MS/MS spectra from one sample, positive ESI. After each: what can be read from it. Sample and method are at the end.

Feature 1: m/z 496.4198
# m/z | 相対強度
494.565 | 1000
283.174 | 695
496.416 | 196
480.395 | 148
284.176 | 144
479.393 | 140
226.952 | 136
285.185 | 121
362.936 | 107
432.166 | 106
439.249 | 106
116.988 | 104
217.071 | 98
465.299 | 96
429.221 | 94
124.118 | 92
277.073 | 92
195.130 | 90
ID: Ion formula probably C26H58NO7+. It comes off at 8.1 min.

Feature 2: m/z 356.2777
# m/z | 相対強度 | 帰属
212.200 | 1000 | C13H26NO+ (loss of C7H12O3)
213.200 | 206 | 
354.182 | 163 | 
333.660 | 159 | 
156.136 | 140 | 
142.125 | 125 | 
356.276 | 107 | C20H38NO4+ precursor
279.194 | 86 | C17H27O3+ (loss of C3H11NO)
305.218 | 85 | 
136.083 | 80 | 
147.043 | 80 | C9H7O2+
131.082 | 76 | 
320.192 | 75 | 
145.107 | 73 | 
111.076 | 70 | 
125.109 | 70 | 
334.162 | 69 | 
157.140 | 67 | 
ID: Ion formula probably C20H38NO4+. Estimated probability 0.60. It comes off at 3.8 min.

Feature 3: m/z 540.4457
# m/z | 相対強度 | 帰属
327.203 | 1000 | C14H31O8+
540.445 | 501 | C28H62NO8+ precursor
328.203 | 294 | 
498.495 | 173 | 
523.416 | 118 | C28H59O8+ (loss of NH3)
133.088 | 113 | 
507.493 | 98 | 
355.099 | 80 | 
480.487 | 79 | 
496.719 | 76 | 
538.275 | 69 | 
212.195 | 68 | 
303.093 | 68 | 
309.191 | 65 | 
343.254 | 65 | 
179.182 | 63 | 
422.199 | 63 | 
489.503 | 63 | 
ID: Ion formula probably C28H62NO8+. Estimated probability 0.58. It comes off at 8.0 min.
Possible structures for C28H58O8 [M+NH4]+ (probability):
- 0.48 CCCCCCCCCCCCCCOCCOCCOCCOCCOCCOCCOCCO
- 0.52 something else

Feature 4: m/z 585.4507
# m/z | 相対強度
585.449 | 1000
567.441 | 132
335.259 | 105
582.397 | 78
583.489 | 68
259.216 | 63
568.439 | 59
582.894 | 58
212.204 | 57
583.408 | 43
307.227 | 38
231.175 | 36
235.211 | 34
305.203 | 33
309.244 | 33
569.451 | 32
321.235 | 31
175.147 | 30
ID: Ion formula probably C37H61O5+. It comes off at 10.3 min.

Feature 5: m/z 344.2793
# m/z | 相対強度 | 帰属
212.200 | 1000 | C13H26NO+ (loss of C6H12O3)
142.122 | 233 | C8H16NO+
213.204 | 130 | 
156.136 | 93 | 
128.108 | 60 | C7H14NO+
279.054 | 51 | 
310.768 | 50 | 
167.036 | 46 | 
289.175 | 46 | 
287.161 | 45 | 
312.894 | 45 | 
115.074 | 44 | C6H11O2+
273.190 | 44 | 
307.245 | 44 | 
170.152 | 43 | C10H20NO+ (loss of C9H18O3)
181.210 | 42 | 
158.117 | 41 | C8H16NO2+ (loss of C11H22O2)
205.126 | 41 | 
ID: Ion formula probably C19H38NO4+. Estimated probability 0.58. It comes off at 3.5 min.

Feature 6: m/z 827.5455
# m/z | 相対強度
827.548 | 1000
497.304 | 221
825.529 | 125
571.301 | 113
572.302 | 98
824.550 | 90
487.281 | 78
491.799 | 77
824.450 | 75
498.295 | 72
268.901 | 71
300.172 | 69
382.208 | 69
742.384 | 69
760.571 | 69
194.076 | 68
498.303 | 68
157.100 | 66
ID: A weak lead: PC 40:9;O, C48H78NO9P, [M+H-H2O]+. The selected precursor is its M+1 isotope peak. Estimated probability 0.51. It comes off at 8.1 min.

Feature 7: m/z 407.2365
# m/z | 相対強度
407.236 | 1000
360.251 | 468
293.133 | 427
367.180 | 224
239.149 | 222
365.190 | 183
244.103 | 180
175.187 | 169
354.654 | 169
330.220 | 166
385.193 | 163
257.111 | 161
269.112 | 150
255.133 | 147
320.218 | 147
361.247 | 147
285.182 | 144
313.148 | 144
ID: Ion formula probably C24H36ClO3+. Another ion of the same compound would help confirm this. It comes off at 6.9 min.

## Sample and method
Organism or sample type: Cyanobacteria
Mass spectrometer: maXis
Preparation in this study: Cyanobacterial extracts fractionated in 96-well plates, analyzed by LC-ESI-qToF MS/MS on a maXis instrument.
Method: LC-ESI-qToF MS/MS, maXis
Data set: Cyanobacteria
Repository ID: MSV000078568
